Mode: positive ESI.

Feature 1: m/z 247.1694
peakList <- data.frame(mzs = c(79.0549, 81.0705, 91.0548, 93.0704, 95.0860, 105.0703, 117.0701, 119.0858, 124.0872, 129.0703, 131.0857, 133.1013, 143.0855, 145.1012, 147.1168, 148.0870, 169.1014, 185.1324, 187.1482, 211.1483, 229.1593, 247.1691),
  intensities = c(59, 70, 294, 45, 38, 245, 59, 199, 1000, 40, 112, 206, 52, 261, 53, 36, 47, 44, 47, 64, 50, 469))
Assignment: The ion is C16H23O2+. RT = 9.1 min.
Annotated peaks: 247.1691: precursor; 229.1593: C16H21O+ loss of H2O; 211.1483: C16H19+ loss of 2 H2O; 187.1482: C14H19+ loss of C2H4O2; 185.1324: C14H17+ loss of C2H6O2; 169.1014: C13H13+ loss of C3H10O2; 147.1168: C11H15+; 145.1012: C11H13+; 143.0855: C11H11+; 133.1013: C10H13+; 131.0857: C10H11+; 129.0703: C10H9+; 119.0858: C9H11+; 117.0701: C9H9+; 105.0703: C8H9+; 93.0704: C7H9+; 91.0548: C7H7+; 81.0705: C6H9+; 79.0549: C6H7+

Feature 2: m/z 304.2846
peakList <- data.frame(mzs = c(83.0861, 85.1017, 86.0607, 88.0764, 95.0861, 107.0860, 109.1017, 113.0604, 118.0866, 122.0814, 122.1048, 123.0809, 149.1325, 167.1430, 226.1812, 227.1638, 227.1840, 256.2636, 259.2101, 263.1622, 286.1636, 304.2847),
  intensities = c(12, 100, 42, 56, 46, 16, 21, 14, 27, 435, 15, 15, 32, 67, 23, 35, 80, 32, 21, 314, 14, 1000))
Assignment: Ion C17H38NO3+, likely [M+H]+ of C17H37NO3; structure open. This scan alone may not settle the call. RT = 9.1 min.
Annotated peaks: 304.2847: precursor; 256.2636: C16H34NO+ loss of CH4O2; 167.1430: C11H19O+; 149.1325: C11H17+; 122.0814: C4H12NO3+; 118.0866: C5H12NO2+; 109.1017: C8H13+; 95.0861: C7H11+; 88.0764: C4H10NO+; 86.0607: C4H8NO+; 85.1017: C6H13+
Chance of each structure for C17H37NO3 [M+H]+: 33% N,N-bis(2-hydroxyethyl)tridecan-1-amine oxide, CCCCCCCCCCCCC[N+]([O-])(CCO)CCO; 67% not listed

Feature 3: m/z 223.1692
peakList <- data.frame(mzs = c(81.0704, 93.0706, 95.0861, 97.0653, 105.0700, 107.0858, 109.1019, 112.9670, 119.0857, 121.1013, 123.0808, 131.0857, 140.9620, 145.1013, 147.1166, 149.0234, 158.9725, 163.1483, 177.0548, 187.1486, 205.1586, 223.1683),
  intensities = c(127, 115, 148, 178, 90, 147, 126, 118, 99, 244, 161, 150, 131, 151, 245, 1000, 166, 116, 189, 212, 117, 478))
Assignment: The ion is C14H23O2+. RT = 9.2 min.
Annotated peaks: 223.1683: precursor; 205.1586: C14H21O+ loss of H2O; 187.1486: C14H19+ loss of 2 H2O; 163.1483: C12H19+ loss of C2H4O2; 147.1166: C11H15+ loss of C3H8O2; 145.1013: C11H13+ loss of C3H10O2; 123.0808: C8H11O+; 121.1013: C9H13+; 119.0857: C9H11+; 109.1019: C8H13+; 107.0858: C8H11+; 105.0700: C8H9+; 97.0653: C6H9O+; 95.0861: C7H11+; 93.0706: C7H9+; 81.0704: C6H9+

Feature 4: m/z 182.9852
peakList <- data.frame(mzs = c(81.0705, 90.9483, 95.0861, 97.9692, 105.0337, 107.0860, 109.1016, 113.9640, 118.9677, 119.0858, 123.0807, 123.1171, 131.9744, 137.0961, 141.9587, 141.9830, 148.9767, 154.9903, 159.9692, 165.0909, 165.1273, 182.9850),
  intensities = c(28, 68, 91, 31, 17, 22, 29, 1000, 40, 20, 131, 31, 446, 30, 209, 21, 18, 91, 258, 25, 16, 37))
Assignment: Likely inorganic or metal-containing ion. This scan alone may not settle the call. RT = 9.2 min

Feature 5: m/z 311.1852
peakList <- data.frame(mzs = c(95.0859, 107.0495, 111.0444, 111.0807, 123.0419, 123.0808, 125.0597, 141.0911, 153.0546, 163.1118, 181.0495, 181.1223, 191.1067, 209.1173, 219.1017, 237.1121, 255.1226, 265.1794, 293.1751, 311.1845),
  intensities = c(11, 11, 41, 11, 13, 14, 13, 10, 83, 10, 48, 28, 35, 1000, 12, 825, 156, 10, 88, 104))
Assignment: Ion C17H27O5+, likely [M+H]+ of C17H26O5; structure open. RT = 9.2 min.
Annotated peaks: 311.1845: precursor; 293.1751: C17H25O4+ loss of H2O; 255.1226: C13H19O5+ loss of C4H8; 237.1121: C13H17O4+ loss of C4H10O; 209.1173: C12H17O3+; 181.0495: C9H9O4+; 153.0546: C8H9O3+; 111.0444: C6H7O2+

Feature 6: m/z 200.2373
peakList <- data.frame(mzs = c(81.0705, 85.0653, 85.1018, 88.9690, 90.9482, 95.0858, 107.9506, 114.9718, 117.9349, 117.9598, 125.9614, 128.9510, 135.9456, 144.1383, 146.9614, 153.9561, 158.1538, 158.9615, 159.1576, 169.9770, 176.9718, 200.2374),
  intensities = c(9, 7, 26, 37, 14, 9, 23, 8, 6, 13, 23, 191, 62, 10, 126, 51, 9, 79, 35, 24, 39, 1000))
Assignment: Tentative composition C13H30N+. This spectrum alone may not be enough to confirm it. RT = 9.3 min

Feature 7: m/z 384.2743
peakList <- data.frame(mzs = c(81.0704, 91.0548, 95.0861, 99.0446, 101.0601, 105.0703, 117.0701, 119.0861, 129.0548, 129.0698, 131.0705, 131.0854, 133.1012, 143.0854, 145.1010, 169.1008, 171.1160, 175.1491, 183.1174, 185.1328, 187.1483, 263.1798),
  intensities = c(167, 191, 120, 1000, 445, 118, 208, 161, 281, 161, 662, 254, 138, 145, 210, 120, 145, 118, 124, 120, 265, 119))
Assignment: Likely the lipid FA 20:4;O3 methyl ester (C21H34O5, [M+NH4]+). RT = 9.3 min.
Annotated peaks: 187.1483: C14H19+; 185.1328: C14H17+; 183.1174: C14H15+; 175.1491: C13H19+; 169.1008: C13H13+; 145.1010: C11H13+; 143.0854: C11H11+; 133.1012: C10H13+; 131.0854: C10H11+; 131.0705: C6H11O3+; 129.0698: C10H9+; 129.0548: C6H9O3+; 119.0861: C9H11+; 117.0701: C9H9+; 105.0703: C8H9+; 101.0601: C5H9O2+; 99.0446: C5H7O2+; 95.0861: C7H11+; 91.0548: C7H7+; 81.0704: C6H9+

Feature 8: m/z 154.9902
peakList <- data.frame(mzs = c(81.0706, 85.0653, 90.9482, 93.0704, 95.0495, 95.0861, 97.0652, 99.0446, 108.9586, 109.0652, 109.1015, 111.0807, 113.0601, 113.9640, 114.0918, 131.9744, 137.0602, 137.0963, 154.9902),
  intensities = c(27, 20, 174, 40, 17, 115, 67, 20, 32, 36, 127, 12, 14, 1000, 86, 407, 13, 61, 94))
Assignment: Likely iron adduct ion: FeC4H7N2O+. RT = 9.3 min

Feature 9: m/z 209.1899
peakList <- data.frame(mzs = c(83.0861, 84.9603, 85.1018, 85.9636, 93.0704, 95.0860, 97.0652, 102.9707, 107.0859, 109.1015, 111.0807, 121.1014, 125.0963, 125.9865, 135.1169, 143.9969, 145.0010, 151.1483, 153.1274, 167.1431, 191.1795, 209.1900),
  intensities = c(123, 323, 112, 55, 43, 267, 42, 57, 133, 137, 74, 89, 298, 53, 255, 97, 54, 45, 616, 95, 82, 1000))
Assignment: The ion is C14H25O+. RT = 9.4 min.
Annotated peaks: 209.1900: precursor; 191.1795: C14H23+ loss of H2O; 167.1431: C11H19O+ loss of C3H6; 153.1274: C10H17O+ loss of C4H8; 151.1483: C11H19+ loss of C3H6O; 135.1169: C10H15+ loss of C4H10O; 125.0963: C8H13O+ loss of C6H12; 121.1014: C9H13+ loss of C5H12O; 111.0807: C7H11O+ loss of C7H14; 109.1015: C8H13+; 107.0859: C8H11+; 97.0652: C6H9O+; 95.0860: C7H11+; 93.0704: C7H9+; 85.1018: C6H13+; 83.0861: C6H11+
Chance of each structure for C14H26O2 [M+H-H2O]+: 30% 2,4,7,9-Tetramethyl-5-decyne-4,7-diol, CC(C)CC(C)(O)C#CC(C)(O)CC(C)C; 70% not listed

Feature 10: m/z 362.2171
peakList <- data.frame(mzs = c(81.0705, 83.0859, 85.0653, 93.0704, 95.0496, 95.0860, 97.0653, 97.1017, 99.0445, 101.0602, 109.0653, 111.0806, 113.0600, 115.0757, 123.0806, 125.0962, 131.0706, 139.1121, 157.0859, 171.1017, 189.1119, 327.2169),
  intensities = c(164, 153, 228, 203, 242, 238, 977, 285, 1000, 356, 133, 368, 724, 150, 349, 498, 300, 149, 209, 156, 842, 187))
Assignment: Ion C17H32NO7+, likely [M+NH4]+ of C17H28O7; structure open. RT = 9.4 min.
Annotated peaks: 189.1119: C9H17O4+; 171.1017: C9H15O3+; 157.0859: C8H13O3+; 139.1121: C9H15O+; 131.0706: C6H11O3+; 125.0962: C8H13O+; 123.0806: C8H11O+; 115.0757: C6H11O2+; 113.0600: C6H9O2+; 111.0806: C7H11O+; 109.0653: C7H9O+; 101.0602: C5H9O2+; 99.0445: C5H7O2+; 97.1017: C7H13+; 97.0653: C6H9O+; 95.0860: C7H11+; 95.0496: C6H7O+; 93.0704: C7H9+; 85.0653: C5H9O+; 83.0859: C6H11+; 81.0705: C6H9+

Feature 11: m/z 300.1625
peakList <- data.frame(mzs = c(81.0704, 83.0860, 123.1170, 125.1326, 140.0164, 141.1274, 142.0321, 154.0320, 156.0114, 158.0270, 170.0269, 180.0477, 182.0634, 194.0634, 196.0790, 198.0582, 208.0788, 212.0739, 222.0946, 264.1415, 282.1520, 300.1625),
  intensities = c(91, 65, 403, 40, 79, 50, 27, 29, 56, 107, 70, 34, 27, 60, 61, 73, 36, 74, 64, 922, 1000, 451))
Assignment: Ion C15H26NO3S+, likely [M+H]+ of C15H25NO3S; structure open. RT = 9.4 min.
Annotated peaks: 300.1625: precursor; 282.1520: C15H24NO2S+ loss of H2O; 264.1415: C15H22NOS+ loss of 2 H2O; 222.0946: C12H16NOS+ loss of C3H10O2; 212.0739: C10H14NO2S+ loss of C5H12O; 198.0582: C9H12NO2S+; 196.0790: C10H14NOS+; 170.0269: C7H8NO2S+; 158.0270: C6H8NO2S+; 156.0114: C6H6NO2S+; 141.1274: C9H17O+; 140.0164: C6H6NOS+; 123.1170: C9H15+; 83.0860: C6H11+; 81.0704: C6H9+

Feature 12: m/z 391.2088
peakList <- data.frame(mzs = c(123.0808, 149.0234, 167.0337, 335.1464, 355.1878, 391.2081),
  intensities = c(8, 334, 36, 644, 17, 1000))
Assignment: Tentative composition C20H32NaO6+. RT = 9.4 min.
Annotated peaks: 391.2081: precursor; 335.1464: C16H24NaO6+ loss of C4H8; 167.0337: C8H7O4+; 149.0234: C8H5O3+
Chance of each structure for C20H32O6 [M+Na]+: 13% tributyl (4Z)-penta-1,4-diene-1,3,5-tricarboxylate, CCCCOC(=O)C=CC(C=CC(=O)OCCCC)C(=O)OCCCC; 87% not listed

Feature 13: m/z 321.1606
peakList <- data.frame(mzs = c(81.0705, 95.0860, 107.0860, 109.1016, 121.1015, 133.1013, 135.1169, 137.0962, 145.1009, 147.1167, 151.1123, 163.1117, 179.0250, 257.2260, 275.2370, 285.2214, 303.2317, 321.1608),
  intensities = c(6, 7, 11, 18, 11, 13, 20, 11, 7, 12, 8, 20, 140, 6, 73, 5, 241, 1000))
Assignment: The ion is C15H26N2NaO2S+. This ion alone may not settle the call. RT = 9.5 min

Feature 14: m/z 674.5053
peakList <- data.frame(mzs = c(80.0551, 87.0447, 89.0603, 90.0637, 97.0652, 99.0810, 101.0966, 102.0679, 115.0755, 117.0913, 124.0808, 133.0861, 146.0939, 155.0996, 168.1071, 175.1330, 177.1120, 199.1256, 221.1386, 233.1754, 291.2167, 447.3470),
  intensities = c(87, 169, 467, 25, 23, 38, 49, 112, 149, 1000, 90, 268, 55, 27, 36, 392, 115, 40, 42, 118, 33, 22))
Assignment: [M+NH4]+ of C33H68O12; best candidate, uncertain: PPG (11), CC(O)COC(C)COC(C)COC(C)COC(C)COC(C)COC(C)COC(C)COC(C)COC(C)COC(C)CO. Class: Organooxygen compounds. RT = 9.5 min.
Annotated peaks: 233.1754: C12H25O4+; 221.1386: C10H21O5+; 177.1120: C8H17O4+; 175.1330: C9H19O3+; 133.0861: C6H13O3+; 117.0913: C6H13O2+; 115.0755: C6H11O2+; 101.0966: C6H13O+; 89.0603: C4H9O2+; 87.0447: C4H7O2+
Chance of each structure for C33H68O12 [M+NH4]+: 52% PPG (11), CC(O)COC(C)COC(C)COC(C)COC(C)COC(C)COC(C)COC(C)COC(C)COC(C)COC(C)CO; 48% not listed

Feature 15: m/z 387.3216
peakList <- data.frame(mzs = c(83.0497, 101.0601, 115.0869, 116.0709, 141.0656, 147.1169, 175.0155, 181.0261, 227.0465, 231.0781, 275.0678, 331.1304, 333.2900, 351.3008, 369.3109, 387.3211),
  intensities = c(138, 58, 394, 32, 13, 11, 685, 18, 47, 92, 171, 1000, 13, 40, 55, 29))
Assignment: The ion is C21H43N2O4+. RT = 9.5 min

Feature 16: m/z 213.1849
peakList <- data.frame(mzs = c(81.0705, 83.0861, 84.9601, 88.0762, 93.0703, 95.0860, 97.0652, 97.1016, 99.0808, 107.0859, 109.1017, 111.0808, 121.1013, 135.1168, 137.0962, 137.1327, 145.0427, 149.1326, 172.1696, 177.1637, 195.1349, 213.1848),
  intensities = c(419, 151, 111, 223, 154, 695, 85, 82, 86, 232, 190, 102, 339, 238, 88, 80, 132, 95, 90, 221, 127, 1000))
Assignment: Ion C13H25O2+, likely [M+H]+ of C13H24O2; structure open. RT = 9.6 min.
Annotated peaks: 213.1848: precursor; 177.1637: C13H21+ loss of 2 H2O; 149.1326: C11H17+ loss of C2H8O2; 137.1327: C10H17+ loss of C3H8O2; 135.1168: C10H15+ loss of C3H10O2; 111.0808: C7H11O+; 109.1017: C8H13+; 107.0859: C8H11+; 99.0808: C6H11O+; 97.1016: C7H13+; 97.0652: C6H9O+; 95.0860: C7H11+; 93.0703: C7H9+; 83.0861: C6H11+; 81.0705: C6H9+

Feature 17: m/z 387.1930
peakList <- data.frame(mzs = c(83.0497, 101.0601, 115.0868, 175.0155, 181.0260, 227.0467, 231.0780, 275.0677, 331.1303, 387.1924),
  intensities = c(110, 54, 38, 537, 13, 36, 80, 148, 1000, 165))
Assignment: Tentative composition C21H27N2O5+. RT = 9.6 min.
Annotated peaks: 387.1924: precursor; 331.1303: C17H19N2O5+ loss of C4H8; 275.0677: C13H11N2O5+; 101.0601: C5H9O2+; 83.0497: C5H7O+

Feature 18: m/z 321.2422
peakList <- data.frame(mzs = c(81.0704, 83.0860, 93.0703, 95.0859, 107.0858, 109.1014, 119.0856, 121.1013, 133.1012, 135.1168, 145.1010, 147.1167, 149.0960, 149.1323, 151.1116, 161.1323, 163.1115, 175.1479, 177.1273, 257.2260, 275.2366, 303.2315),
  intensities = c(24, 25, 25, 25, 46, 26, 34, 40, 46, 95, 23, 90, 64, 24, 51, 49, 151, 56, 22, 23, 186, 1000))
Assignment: Ion C20H33O3+, likely [M+H]+ of C20H32O3; structure open. RT = 9.6 min

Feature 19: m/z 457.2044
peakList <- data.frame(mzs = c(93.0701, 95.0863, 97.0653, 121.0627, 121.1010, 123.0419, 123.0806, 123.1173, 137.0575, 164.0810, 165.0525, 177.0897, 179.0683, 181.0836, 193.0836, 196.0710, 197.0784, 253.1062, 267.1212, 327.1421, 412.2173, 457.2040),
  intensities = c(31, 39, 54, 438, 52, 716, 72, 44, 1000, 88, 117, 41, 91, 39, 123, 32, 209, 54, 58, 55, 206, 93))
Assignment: Ion C20H34NaO10+, likely [M+Na]+ of C20H34O10; structure open. RT = 9.6 min.
Annotated peaks: 457.2040: precursor; 327.1421: C14H24NaO7+; 267.1212: C12H20NaO5+; 197.0784: C8H14NaO4+; 193.0836: C9H14NaO3+; 179.0683: C8H12NaO3+; 177.0897: C9H14NaO2+; 165.0525: C7H10NaO3+; 137.0575: C6H10NaO2+; 123.1173: C9H15+; 123.0806: C8H11O+; 123.0419: C5H8NaO2+; 121.1010: C9H13+; 121.0627: C6H10NaO+; 97.0653: C6H9O+

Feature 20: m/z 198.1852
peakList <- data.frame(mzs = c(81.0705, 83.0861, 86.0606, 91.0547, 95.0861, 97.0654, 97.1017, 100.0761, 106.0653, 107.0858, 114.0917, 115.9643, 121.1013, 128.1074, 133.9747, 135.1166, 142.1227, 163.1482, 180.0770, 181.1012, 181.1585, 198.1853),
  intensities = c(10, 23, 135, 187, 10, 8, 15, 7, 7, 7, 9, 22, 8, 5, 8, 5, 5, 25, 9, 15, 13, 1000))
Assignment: A weak lead: FA 11:1 amide of methylamine, C12H23NO, [M+H]+. RT = 9.7 min.
Annotated peaks: 198.1853: precursor; 181.1585: C12H21O+ loss of NH3; 163.1482: C12H19+ loss of H2O + NH3; 121.1013: C9H13+ loss of C3H11NO; 114.0917: C6H12NO+ loss of C6H12; 97.1017: C7H13+; 97.0654: C6H9O+; 95.0861: C7H11+; 91.0547: C7H7+; 86.0606: C4H8NO+; 83.0861: C6H11+; 81.0705: C6H9+

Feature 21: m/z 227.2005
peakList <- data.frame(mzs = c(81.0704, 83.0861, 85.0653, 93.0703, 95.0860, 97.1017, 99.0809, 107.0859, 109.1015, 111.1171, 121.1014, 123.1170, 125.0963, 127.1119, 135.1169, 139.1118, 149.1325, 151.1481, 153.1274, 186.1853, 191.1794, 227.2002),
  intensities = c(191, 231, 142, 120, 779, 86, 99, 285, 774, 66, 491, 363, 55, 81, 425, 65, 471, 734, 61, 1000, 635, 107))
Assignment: Ion C14H27O2+, likely [M+H]+ of C14H26O2; structure open. RT = 9.7 min.
Annotated peaks: 227.2002: precursor; 191.1794: C14H23+ loss of 2 H2O; 153.1274: C10H17O+ loss of C4H10O; 151.1481: C11H19+ loss of C3H8O2; 149.1325: C11H17+ loss of C3H10O2; 139.1118: C9H15O+ loss of C5H12O; 127.1119: C8H15O+; 125.0963: C8H13O+; 123.1170: C9H15+; 121.1014: C9H13+; 111.1171: C8H15+; 109.1015: C8H13+; 107.0859: C8H11+; 99.0809: C6H11O+; 97.1017: C7H13+; 95.0860: C7H11+; 93.0703: C7H9+; 85.0653: C5H9O+; 83.0861: C6H11+; 81.0704: C6H9+

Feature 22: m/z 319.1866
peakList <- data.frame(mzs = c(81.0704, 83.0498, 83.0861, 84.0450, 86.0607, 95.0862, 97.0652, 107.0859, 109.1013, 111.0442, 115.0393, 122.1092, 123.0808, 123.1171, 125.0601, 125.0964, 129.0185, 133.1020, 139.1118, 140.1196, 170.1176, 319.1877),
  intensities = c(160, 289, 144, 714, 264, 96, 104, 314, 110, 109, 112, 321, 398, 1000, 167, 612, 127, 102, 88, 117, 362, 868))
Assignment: Tentative composition C14H27N2O6+. This spectrum alone may not be enough to confirm it. RT = 9.7 min.
Annotated peaks: 319.1877: precursor; 170.1176: C9H16NO2+; 139.1118: C9H15O+; 133.1020: C10H13+; 129.0185: C5H5O4+; 125.0964: C8H13O+; 125.0601: C7H9O2+; 123.1171: C9H15+; 123.0808: C8H11O+; 115.0393: C5H7O3+; 111.0442: C6H7O2+; 109.1013: C8H13+; 107.0859: C8H11+; 97.0652: C6H9O+; 95.0862: C7H11+; 86.0607: C4H8NO+; 84.0450: C4H6NO+; 83.0861: C6H11+; 83.0498: C5H7O+; 81.0704: C6H9+

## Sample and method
Source: Pseudo-nitzschia pungens
Acquired on: Q Exactive
Study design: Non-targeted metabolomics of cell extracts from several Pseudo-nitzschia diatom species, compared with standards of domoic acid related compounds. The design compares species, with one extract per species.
Sample: material: cell extract; method: Q Exactive, positive mode, top5 DDA; extract: 20% methanol
Project: Pseudonitzschia Cell Extracts 191228
Repository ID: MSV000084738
